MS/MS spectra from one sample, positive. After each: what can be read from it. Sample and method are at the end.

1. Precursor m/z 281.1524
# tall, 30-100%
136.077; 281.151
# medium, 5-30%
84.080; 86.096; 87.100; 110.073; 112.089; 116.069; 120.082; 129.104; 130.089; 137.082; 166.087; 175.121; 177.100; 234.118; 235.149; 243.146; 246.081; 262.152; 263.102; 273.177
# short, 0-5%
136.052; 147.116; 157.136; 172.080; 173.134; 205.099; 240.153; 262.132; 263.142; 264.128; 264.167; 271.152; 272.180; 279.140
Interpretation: [M+H]+ of C14H20N2O4; probably Tyrosyl-Valine, CC(C)C(NC(=O)C(N)Cc1ccc(O)cc1)C(=O)O or a near isomer. Class: Carboxylic acids and derivatives. RT 1.7 min.
Peak formulas, by exact mass: 281.151: precursor | 263.142: C14H19N2O3+ (H2O lost) | 205.099: C11H13N2O2+ (C3H8O2 lost) | 173.134: C13H17+ | 166.087: C9H12NO2+ | 136.077: C8H10NO+ | 129.104: C6H13N2O+ | 120.082: C8H10N+ | 86.096: C5H12N+
Chance of each structure for C14H20N2O4 [M+H]+: Tyrosyl-Valine, CC(C)C(NC(=O)C(N)Cc1ccc(O)cc1)C(=O)O, p=78% | not listed, p=22%

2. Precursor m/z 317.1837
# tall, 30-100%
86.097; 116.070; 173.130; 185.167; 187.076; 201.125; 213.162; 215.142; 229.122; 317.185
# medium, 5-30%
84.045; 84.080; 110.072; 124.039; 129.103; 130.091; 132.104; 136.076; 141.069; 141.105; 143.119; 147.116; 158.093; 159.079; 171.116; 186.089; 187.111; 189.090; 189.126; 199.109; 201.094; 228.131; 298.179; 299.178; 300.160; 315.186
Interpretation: Tentative composition C13H25N4O5+. RT 1.7 min.
Peak formulas, by exact mass: 317.185: precursor | 300.160: C13H22N3O5+ (NH3 lost) | 229.122: C10H17N2O4+ (C3H8N2O lost) | 215.142: C10H19N2O3+ | 213.162: C11H21N2O2+ | 201.125: C9H17N2O3+ | 199.109: C9H15N2O3+ | 189.126: C8H17N2O3+ | 189.090: C7H13N2O4+ | 187.111: C8H15N2O3+ | 186.089: C7H12N3O3+ | 185.167: C10H21N2O+ | 173.130: C8H17N2O2+ | 159.079: C6H11N2O3+ | 158.093: C6H12N3O2+ | 143.119: C7H15N2O+ | 141.105: C7H13N2O+ | 141.069: C11H9+ | 132.104: C6H14NO2+ | 129.103: C6H13N2O+ | 124.039: C6H6NO2+ | 110.072: C5H8N3+ | 86.097: C5H12N+ | 84.045: C4H6NO+

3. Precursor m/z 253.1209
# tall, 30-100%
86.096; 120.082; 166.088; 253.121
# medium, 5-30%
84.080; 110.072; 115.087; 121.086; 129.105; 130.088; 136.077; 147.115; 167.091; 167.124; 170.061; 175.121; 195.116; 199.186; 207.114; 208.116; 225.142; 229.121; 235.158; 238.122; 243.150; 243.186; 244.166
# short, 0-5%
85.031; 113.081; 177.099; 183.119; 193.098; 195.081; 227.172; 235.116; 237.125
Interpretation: [M+H]+ of C12H16N2O4; probably Ser-phe, NC(CO)C(=O)NC(Cc1ccccc1)C(=O)O or a near isomer. Class: Carboxylic acids and derivatives. RT 1.7 min.
Peak formulas, by exact mass: 253.121: precursor | 207.114: C11H15N2O2+ (CH2O2 lost) | 193.098: C10H13N2O2+ (C2H4O2 lost) | 170.061: C11H8NO+ (CH9NO3 lost) | 166.088: C9H12NO2+ (C3H5NO2 lost) | 136.077: C8H10NO+ | 130.088: C6H12NO2+ | 129.105: C6H13N2O+ | 120.082: C8H10N+ | 115.087: C5H11N2O+ | 86.096: C5H12N+ | 84.080: C5H10N+
Chance of each structure for C12H16N2O4 [M+H]+: Ser-phe, NC(CO)C(=O)NC(Cc1ccccc1)C(=O)O, p=71% | not listed, p=29%

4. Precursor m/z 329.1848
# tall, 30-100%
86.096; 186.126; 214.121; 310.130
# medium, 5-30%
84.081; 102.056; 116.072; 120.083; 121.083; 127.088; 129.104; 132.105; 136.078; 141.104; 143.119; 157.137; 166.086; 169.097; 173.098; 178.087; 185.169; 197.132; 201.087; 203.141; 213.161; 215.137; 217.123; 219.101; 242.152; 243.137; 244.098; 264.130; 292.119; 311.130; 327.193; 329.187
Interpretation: Ion C14H25N4O5+, likely [M+H]+ of C14H24N4O5; structure open. RT 1.8 min.
Peak formulas, by exact mass: 329.187: precursor | 243.137: C11H19N2O4+ (C3H6N2O lost) | 242.152: C11H20N3O3+ (C3H5NO2 lost) | 214.121: C9H16N3O3+ | 213.161: C11H21N2O2+ | 203.141: C9H19N2O3+ | 201.087: C8H13N2O4+ | 186.126: C8H16N3O2+ | 178.087: C10H12NO2+ | 173.098: C12H13O+ | 169.097: C8H13N2O2+ | 143.119: C7H15N2O+ | 141.104: C7H13N2O+ | 136.078: C8H10NO+ | 129.104: C6H13N2O+ | 127.088: C6H11N2O+ | 116.072: C5H10NO2+ | 102.056: C4H8NO2+ | 86.096: C5H12N+ | 84.081: C5H10N+
Chance of each structure for C14H24N4O5 [M+H]+: Asn-Val-Pro, CC(C)C(NC(=O)C(N)CC(N)=O)C(=O)N1CCCC1C(=O)O, p=19% | not listed, p=81%

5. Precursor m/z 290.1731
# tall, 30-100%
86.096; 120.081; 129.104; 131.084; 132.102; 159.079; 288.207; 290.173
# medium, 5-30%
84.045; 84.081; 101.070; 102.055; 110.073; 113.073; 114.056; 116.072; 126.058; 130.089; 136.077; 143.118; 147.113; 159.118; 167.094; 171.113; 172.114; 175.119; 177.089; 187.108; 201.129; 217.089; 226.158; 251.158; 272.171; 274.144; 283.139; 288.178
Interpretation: Ion C12H24N3O5+, likely [M+H]+ of C12H23N3O5; structure open. A better scan would help confirm this. RT 1.8 min.
Peak formulas, by exact mass: 290.173: precursor | 226.158: C11H20N3O2+ (CH2O2 + H2O lost) | 187.108: C8H15N2O3+ | 177.089: C6H13N2O4+ | 171.113: C8H15N2O2+ | 167.094: C6H15O5+ | 159.079: C6H11N2O3+ | 147.113: C6H15N2O2+ | 143.118: C7H15N2O+ | 136.077: C8H10NO+ | 132.102: C6H14NO2+ | 131.084: C5H11N2O2+ | 129.104: C6H13N2O+ | 120.081: C8H10N+ | 116.072: C5H10NO2+ | 114.056: C5H8NO2+ | 113.073: C5H9N2O+ | 110.073: C5H8N3+ | 102.055: C4H8NO2+ | 101.070: C4H9N2O+ | 86.096: C5H12N+ | 84.081: C5H10N+ | 84.045: C4H6NO+

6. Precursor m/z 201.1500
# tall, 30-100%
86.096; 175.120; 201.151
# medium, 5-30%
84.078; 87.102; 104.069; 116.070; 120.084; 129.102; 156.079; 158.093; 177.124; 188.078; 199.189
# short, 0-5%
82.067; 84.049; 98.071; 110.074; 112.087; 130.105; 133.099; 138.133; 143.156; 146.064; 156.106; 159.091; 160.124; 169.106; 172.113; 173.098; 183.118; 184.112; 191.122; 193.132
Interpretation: No formula scored well. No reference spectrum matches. RT 1.8 min.

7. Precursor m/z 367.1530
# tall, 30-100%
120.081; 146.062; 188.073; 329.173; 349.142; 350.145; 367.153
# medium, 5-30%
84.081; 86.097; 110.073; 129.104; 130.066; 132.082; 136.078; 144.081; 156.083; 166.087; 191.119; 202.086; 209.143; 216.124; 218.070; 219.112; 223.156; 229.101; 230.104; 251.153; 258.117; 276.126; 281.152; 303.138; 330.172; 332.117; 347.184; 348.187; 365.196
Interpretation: Ion C17H23N2O7+, likely [M+H]+ of C17H22N2O7; structure open. A better scan would help confirm this. RT 1.8 min.
Peak formulas, by exact mass: 367.153: precursor | 349.142: C17H21N2O6+ (H2O lost) | 332.117: C17H18NO6+ (H2O + NH3 lost) | 303.138: C16H19N2O4+ (CH2O2 + H2O lost) | 281.152: C14H21N2O4+ (C3H2O3 lost) | 276.126: C15H18NO4+ (C2H5NO3 lost) | 230.104: C10H16NO5+ | 229.101: C13H13N2O2+ | 216.124: C10H18NO4+ | 202.086: C12H12NO2+ | 191.119: C11H15N2O+ | 188.073: C11H10NO2+ | 166.087: C9H12NO2+ | 156.083: C11H10N+ | 146.062: C9H8NO+ | 144.081: C10H10N+ | 136.078: C8H10NO+ | 132.082: C9H10N+ | 130.066: C9H8N+ | 129.104: C6H13N2O+ | 120.081: C8H10N+ | 86.097: C5H12N+ | 84.081: C5H10N+
Chance of each structure for C17H22N2O7 [M+H]+: 1-beta-D-Glucopyranosyl-L-tryptophan, NC(Cc1cn(C2OC(CO)C(O)C(O)C2O)c2ccccc12)C(=O)O, p=30% | not listed, p=70%

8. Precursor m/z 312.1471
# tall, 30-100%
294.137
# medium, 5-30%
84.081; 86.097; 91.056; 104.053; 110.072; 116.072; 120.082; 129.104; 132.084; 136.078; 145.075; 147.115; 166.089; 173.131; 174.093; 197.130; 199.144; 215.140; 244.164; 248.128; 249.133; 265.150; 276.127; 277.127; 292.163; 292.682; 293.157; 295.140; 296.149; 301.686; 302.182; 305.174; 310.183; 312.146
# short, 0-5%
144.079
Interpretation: Tentative composition C15H22NO6+. A better scan would help confirm this. RT 1.9 min.
Peak formulas, by exact mass: 312.146: precursor | 294.137: C15H20NO5+ (H2O lost) | 276.127: C15H18NO4+ (2 H2O lost) | 248.128: C14H18NO3+ (CH2O2 + H2O lost) | 174.093: C11H12NO+ | 166.089: C9H12NO2+ | 136.078: C8H10NO+ | 120.082: C8H10N+ | 116.072: C5H10NO2+ | 91.056: C7H7+ | 86.097: C5H12N+ | 84.081: C5H10N+

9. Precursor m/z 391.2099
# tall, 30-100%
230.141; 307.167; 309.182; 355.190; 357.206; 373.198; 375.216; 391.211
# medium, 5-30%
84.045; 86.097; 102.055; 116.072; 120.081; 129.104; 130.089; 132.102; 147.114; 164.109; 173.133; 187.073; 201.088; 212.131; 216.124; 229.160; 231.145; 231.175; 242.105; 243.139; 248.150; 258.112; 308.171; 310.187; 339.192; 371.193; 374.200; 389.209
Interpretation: Ion C17H31N2O8+, likely [M+H]+ of C17H30N2O8; structure open. Class: Carboxylic acids and derivatives. RT 1.9 min.
Peak formulas, by exact mass: 373.198: C17H29N2O7+ (H2O lost) | 355.190: C17H27N2O6+ (2 H2O lost) | 309.182: C16H25N2O4+ (CH6O4 lost) | 307.167: C16H23N2O4+ (CH8O4 lost) | 248.150: C11H22NO5+ | 243.139: C16H19O2+ | 242.105: C11H16NO5+ | 231.175: C16H23O+ | 230.141: C11H20NO4+ | 229.160: C16H21O+ | 216.124: C10H18NO4+ | 212.131: C11H18NO3+ | 201.088: C8H13N2O4+ | 187.073: C7H11N2O4+ | 173.133: C13H17+ | 164.109: C10H14NO+ | 147.114: C6H15N2O2+ | 132.102: C6H14NO2+ | 129.104: C6H13N2O+ | 120.081: C8H10N+ | 116.072: C5H10NO2+ | 102.055: C4H8NO2+ | 86.097: C5H12N+ | 84.045: C4H6NO+

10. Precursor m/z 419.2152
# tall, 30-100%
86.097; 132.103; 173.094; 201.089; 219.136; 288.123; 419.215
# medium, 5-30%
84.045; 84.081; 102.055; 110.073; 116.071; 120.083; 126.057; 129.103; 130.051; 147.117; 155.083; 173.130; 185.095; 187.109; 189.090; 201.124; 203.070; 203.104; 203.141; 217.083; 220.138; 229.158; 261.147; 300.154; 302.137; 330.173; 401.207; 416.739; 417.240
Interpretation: Ion C17H31N4O8+, likely [M+H]+ of C17H30N4O8; structure open. RT 1.9 min.
Peak formulas, by exact mass: 419.215: precursor | 401.207: C17H29N4O7+ (H2O lost) | 302.137: C12H20N3O6+ | 261.147: C11H21N2O5+ | 229.158: C11H21N2O3+ | 219.136: C9H19N2O4+ | 217.083: C8H13N2O5+ | 203.141: C9H19N2O3+ | 203.104: C8H15N2O4+ | 201.124: C9H17N2O3+ | 201.089: C8H13N2O4+ | 189.090: C7H13N2O4+ | 187.109: C8H15N2O3+ | 185.095: C8H13N2O3+ | 173.130: C8H17N2O2+ | 173.094: C7H13N2O3+ | 155.083: C7H11N2O2+ | 147.117: C11H15+ | 132.103: C6H14NO2+ | 130.051: C5H8NO3+ | 129.103: C6H13N2O+ | 126.057: C6H8NO2+ | 116.071: C5H10NO2+ | 110.073: C5H8N3+ | 102.055: C4H8NO2+ | 86.097: C5H12N+ | 84.081: C5H10N+ | 84.045: C4H6NO+

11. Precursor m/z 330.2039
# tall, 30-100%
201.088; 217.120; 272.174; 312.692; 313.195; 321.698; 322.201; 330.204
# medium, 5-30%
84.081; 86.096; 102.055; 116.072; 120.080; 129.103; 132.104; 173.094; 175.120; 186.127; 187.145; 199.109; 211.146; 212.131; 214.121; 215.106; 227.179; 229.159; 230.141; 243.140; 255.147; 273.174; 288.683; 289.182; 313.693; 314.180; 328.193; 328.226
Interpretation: Tentative composition C15H28N3O5+. A better scan would help confirm this. RT 1.9 min.

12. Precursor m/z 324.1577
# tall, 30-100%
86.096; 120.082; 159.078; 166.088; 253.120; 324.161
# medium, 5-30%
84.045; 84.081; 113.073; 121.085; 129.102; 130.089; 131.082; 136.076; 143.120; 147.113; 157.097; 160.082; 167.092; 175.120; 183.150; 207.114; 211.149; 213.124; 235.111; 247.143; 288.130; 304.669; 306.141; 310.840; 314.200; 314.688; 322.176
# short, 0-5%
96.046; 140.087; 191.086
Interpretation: [M+H]+ of C15H21N3O5; probably Ala-Ser-Phe, CC(N)C(=O)NC(CO)C(=O)NC(Cc1ccccc1)C(=O)O or a near isomer. RT 1.9 min.
Peak formulas, by exact mass: 324.161: precursor | 253.120: C12H17N2O4+ (C3H5NO lost) | 235.111: C12H15N2O3+ (C3H7NO2 lost) | 213.124: C10H17N2O3+ | 207.114: C11H15N2O2+ | 183.150: C10H19N2O+ | 166.088: C9H12NO2+ | 159.078: C6H11N2O3+ | 157.097: C7H13N2O2+ | 147.113: C6H15N2O2+ | 143.120: C7H15N2O+ | 136.076: C8H10NO+ | 131.082: C5H11N2O2+ | 130.089: C6H12NO2+ | 129.102: C6H13N2O+ | 120.082: C8H10N+ | 96.046: C5H6NO+ | 86.096: C5H12N+ | 84.081: C5H10N+ | 84.045: C4H6NO+
Chance of each structure for C15H21N3O5 [M+H]+: Ala-Ser-Phe, CC(N)C(=O)NC(CO)C(=O)NC(Cc1ccccc1)C(=O)O, p=73% | not listed, p=27%

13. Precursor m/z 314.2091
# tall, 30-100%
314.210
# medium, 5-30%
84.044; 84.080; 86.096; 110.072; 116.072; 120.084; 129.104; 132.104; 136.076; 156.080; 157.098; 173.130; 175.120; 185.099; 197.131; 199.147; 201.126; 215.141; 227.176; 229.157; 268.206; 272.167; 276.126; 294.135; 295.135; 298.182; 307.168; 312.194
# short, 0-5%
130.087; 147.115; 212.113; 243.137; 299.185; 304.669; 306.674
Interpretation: Tentative composition C15H28N3O4+. RT 1.9 min.
Peak formulas, by exact mass: 314.210: precursor | 268.206: C14H26N3O2+ (CH2O2 lost) | 243.137: C11H19N2O4+ (C4H9N lost) | 229.157: C11H21N2O3+ (C4H7NO lost) | 227.176: C12H23N2O2+ (C3H5NO2 lost) | 215.141: C10H19N2O3+ (C5H9NO lost) | 201.126: C9H17N2O3+ | 199.147: C10H19N2O2+ | 197.131: C10H17N2O2+ | 185.099: C13H13O+ | 173.130: C8H17N2O2+ | 157.098: C7H13N2O2+ | 147.115: C6H15N2O2+ | 136.076: C8H10NO+ | 132.104: C6H14NO2+ | 130.087: C6H12NO2+ | 129.104: C6H13N2O+ | 116.072: C5H10NO2+ | 110.072: C5H8N3+ | 86.096: C5H12N+ | 84.080: C5H10N+ | 84.044: C4H6NO+

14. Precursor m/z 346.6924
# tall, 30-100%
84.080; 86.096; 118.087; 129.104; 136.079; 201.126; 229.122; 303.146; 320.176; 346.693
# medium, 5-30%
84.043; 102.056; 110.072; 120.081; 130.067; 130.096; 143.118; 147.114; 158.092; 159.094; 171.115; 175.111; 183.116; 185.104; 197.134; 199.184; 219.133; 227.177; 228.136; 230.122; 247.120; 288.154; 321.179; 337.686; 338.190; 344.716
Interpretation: By mass alone: 130.067 C9H8N+, 118.087 C5H12NO2+, 102.056 C4H8NO2+, 86.096 C5H12N+, 84.080 C5H10N+. Possible markers: 86.096 (leucine or isoleucine immonium), 84.080 (lysine or pipecolate immonium). No formula scored well. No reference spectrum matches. RT 2.0 min.

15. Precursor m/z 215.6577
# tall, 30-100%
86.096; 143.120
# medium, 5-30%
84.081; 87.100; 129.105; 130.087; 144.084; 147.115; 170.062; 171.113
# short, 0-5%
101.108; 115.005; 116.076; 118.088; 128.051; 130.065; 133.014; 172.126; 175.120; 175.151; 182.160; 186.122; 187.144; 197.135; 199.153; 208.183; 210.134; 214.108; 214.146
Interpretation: No formula scored well. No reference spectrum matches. RT 2.0 min.

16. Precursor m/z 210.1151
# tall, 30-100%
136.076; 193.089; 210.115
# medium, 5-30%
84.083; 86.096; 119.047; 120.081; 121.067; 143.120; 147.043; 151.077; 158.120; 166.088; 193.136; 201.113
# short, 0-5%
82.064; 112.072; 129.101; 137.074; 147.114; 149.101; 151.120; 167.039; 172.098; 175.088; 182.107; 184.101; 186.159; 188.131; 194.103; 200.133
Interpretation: [M+H]+ of C11H15NO3, probably Tyrosine ethyl ester, CCOC(=O)C(N)Cc1ccc(O)cc1. Class: Carboxylic acids and derivatives. RT 2.0 min.
Peak formulas, by exact mass: 210.115: precursor | 166.088: C9H12NO2+ (C2H4O lost) | 151.077: C9H11O2+ (C2H5NO lost) | 136.076: C8H10NO+ tyrosine immonium | 121.067: C8H9O+ (C3H7NO2 lost) | 120.081: C8H10N+ phenylalanine immonium | 86.096: C5H12N+ | 84.083: C5H10N+
Chance of each structure for C11H15NO3 [M+H]+: Tyrosine ethyl ester, CCOC(=O)C(N)Cc1ccc(O)cc1, p=75% | not listed, p=25%

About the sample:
Source: Mus musculus
Mass spectrometer: maXis
Preparation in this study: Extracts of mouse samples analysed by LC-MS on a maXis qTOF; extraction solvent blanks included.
Model: MUP-uPA
Genotype: Cd8a knockout
Project: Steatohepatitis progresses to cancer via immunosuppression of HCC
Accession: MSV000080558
